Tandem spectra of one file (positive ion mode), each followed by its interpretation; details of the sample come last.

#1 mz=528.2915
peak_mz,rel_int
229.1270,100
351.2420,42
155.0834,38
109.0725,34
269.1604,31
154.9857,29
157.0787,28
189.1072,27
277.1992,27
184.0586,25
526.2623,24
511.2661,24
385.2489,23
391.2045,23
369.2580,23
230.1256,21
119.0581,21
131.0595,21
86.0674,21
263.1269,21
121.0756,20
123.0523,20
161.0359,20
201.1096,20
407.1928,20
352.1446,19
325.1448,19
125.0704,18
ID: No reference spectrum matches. No formula scored well. Fragments with one fitting formula: 131.0595 C8H7N2+, 121.0756 C7H9N2+. Retention time: 3.4 min.

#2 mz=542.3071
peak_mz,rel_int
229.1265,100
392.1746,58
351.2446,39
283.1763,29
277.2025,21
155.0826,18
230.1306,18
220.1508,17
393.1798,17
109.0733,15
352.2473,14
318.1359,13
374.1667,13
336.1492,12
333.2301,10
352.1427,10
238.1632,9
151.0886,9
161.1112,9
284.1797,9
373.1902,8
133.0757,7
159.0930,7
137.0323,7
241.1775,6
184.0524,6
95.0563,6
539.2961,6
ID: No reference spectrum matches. No formula scored well. Fragments with one fitting formula: 133.0757 C8H9N2+. Retention time: 3.6 min.

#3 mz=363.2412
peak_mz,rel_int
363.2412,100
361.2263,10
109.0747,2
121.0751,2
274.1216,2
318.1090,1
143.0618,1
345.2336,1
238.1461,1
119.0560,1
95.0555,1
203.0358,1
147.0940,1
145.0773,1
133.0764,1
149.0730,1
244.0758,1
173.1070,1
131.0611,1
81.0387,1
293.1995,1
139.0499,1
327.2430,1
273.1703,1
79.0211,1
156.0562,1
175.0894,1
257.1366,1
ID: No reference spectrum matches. No formula scored well. Fragments with one fitting formula: 173.1070 C11H13N2+, 139.0499 C6H7N2O2+, 133.0764 C8H9N2+, 121.0751 C7H9N2+. Retention time: 3.7 min.

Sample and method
Organism or sample type: Amanita pantherinoides
Mass spectrometer: impact HD
Study design: Wild mushroom fruiting bodies collected at a regional mushroom festival were profiled by untargeted LC-MS/MS to catalogue their metabolites. Samples are many different species with no treatment groups; blanks and QC runs are included.
This injection: extract: methanol; setting: wild collected, mushroom festival, rural; material: mushroom fruiting body tissue
Project: Mount Pisgah Mushrooms 2019 Samples
Tags: Mushrooms, Mount Pisgah
Accession: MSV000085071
